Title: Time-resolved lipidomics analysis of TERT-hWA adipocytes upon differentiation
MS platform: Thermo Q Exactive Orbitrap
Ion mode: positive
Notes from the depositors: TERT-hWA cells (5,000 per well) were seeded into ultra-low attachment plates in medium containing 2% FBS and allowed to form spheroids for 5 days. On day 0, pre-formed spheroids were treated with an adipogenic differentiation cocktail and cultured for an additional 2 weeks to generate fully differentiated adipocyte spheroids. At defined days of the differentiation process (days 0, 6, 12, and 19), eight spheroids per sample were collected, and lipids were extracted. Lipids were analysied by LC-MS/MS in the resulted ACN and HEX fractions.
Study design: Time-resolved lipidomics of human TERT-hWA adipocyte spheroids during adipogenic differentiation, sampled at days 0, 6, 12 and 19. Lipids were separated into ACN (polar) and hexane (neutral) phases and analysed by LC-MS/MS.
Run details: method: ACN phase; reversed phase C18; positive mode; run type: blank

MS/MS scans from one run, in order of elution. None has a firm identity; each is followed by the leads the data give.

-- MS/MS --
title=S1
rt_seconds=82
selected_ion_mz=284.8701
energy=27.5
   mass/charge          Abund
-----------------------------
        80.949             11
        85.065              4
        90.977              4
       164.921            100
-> Likely inorganic or metal-containing ion. The spectrum may be mixed.

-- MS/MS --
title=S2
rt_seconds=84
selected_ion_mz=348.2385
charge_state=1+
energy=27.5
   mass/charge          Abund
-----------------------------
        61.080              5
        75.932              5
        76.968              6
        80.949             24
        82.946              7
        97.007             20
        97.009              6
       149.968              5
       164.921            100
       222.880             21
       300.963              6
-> Tentative composition C17H34NO6+. The call may need more than this one scan. Much of the strong signal is not assigned to this ion.

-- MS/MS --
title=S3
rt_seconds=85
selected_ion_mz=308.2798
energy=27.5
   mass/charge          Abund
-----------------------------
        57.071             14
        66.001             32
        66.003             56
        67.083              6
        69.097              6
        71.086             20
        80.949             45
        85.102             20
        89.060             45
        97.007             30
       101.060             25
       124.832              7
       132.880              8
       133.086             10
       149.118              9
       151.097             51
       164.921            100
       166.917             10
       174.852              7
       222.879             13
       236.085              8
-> Tentative composition C16H38NO4+. A better scan would help confirm this. Much of the strong signal is not assigned to this ion. The spectrum may be mixed.

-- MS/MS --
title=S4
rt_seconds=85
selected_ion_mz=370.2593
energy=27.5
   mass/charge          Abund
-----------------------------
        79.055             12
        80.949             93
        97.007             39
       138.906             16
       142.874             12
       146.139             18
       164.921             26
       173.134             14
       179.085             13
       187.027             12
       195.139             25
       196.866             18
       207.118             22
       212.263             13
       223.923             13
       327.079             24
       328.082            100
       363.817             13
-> Tentative composition C20H36NO5+. A better scan would help confirm this. Much of the strong signal is not assigned to this ion. The spectrum may be mixed.

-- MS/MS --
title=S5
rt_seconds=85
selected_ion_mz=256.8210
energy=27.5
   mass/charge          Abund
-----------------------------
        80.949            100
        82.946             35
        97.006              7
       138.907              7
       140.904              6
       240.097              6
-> Likely inorganic or metal-containing ion. The spectrum may be mixed.

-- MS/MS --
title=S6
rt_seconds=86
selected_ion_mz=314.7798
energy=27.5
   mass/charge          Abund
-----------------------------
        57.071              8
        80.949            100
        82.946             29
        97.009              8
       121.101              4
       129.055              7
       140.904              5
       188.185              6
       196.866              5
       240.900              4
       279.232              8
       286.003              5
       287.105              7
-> Likely inorganic or metal-containing ion. The spectrum may be mixed.

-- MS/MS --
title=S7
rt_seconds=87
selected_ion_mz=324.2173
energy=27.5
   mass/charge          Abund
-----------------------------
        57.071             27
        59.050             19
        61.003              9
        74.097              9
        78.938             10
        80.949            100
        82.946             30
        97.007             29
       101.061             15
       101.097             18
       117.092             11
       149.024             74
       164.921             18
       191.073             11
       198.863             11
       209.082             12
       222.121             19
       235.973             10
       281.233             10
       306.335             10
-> Ion C18H30NO4+, likely [M+NH4]+ of C18H26O4; structure open. Much of the strong signal is not assigned to this ion.

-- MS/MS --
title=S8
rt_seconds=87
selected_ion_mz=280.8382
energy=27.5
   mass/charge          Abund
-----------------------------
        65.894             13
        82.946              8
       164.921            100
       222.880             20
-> Likely inorganic or metal-containing ion.

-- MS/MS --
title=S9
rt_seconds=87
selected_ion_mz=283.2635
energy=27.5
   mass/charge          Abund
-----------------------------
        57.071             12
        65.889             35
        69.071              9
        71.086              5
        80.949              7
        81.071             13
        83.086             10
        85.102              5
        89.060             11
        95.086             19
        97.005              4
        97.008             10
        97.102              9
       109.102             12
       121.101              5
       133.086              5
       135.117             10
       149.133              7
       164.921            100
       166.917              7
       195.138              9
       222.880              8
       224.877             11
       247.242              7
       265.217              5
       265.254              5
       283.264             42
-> Ion C18H35O2+, likely [M+H]+ of C18H34O2; structure open. Much of the strong signal is not assigned to this ion. The spectrum may be mixed.

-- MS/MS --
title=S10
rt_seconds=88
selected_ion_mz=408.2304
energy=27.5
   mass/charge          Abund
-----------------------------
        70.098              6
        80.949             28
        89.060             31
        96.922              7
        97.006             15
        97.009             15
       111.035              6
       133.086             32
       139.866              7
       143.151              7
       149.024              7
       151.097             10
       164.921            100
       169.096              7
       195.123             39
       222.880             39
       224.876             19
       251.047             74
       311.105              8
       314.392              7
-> Low-mass fragments fit 151.097 C6H15O4+, 133.086 C6H13O3+, 89.060 C4H9O2+. Possible markers: 133.086 (polyethylene glycol unit), 89.060 (polyethylene glycol unit). The spectrum may be mixed.

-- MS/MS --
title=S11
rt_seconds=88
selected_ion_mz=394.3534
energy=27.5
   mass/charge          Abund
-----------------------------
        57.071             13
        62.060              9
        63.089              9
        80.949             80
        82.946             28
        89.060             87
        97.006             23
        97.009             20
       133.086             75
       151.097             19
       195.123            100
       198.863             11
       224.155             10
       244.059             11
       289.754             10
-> Ion C21H48NO5+, likely [M+NH4]+ of C21H44O5; structure open. Class: Organooxygen compounds.
Structure candidates for C21H44O5 [M+NH4]+, most likely first: 2-[2-[2-(2-tridecoxyethoxy)ethoxy]ethoxy]ethanol, CCCCCCCCCCCCCOCCOCCOCCOCCO: 23% | CCCCCCCCCCCC(C)OCCOCCOCCOCCO (in silico): 4% | not listed: 73%
Peak formulas, by exact mass: 57.071 = C4H9+ | 151.097 = C6H15O4+ | 195.123 = C8H19O5+

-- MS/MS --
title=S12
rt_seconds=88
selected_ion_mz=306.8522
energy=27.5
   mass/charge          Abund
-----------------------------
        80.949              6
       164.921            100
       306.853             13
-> Likely inorganic or metal-containing ion. The spectrum may be mixed.

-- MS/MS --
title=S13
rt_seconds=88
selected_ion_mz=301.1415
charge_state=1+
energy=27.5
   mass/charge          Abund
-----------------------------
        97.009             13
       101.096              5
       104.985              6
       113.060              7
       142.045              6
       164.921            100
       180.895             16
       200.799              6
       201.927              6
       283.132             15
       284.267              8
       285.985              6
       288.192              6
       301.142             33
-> Composition C16H22NaO4+; not identified further. This ion alone may not settle the call. Much of the strong signal is not assigned to this ion.

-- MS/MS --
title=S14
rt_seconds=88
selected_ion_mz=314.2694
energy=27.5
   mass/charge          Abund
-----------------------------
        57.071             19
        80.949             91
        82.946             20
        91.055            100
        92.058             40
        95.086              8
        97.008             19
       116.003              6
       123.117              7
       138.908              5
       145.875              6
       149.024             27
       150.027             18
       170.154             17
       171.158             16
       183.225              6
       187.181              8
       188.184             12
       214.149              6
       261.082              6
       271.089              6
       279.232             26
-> A weak lead: FA 18:2;O, C18H32O3, [M+NH4]+. Much of the strong signal is not assigned to this ion. The spectrum may be mixed.

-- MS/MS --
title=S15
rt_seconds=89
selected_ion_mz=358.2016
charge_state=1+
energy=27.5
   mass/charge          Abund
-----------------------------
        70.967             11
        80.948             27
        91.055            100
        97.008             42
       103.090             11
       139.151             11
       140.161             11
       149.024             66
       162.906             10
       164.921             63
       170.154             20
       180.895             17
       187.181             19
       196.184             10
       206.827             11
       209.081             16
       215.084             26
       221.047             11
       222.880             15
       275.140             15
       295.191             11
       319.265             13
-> Composition C21H28NO4+; not identified further. A better scan would help confirm this. Much of the strong signal is not assigned to this ion.

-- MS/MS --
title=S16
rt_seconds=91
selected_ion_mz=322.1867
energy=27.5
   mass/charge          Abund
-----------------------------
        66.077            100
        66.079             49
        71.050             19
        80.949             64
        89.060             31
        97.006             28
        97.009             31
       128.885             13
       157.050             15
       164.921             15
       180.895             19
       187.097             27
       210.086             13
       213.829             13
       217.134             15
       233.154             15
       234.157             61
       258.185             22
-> Low-mass fragments fit 89.060 C4H9O2+. Possible markers: 89.060 (polyethylene glycol unit). The spectrum may be mixed.
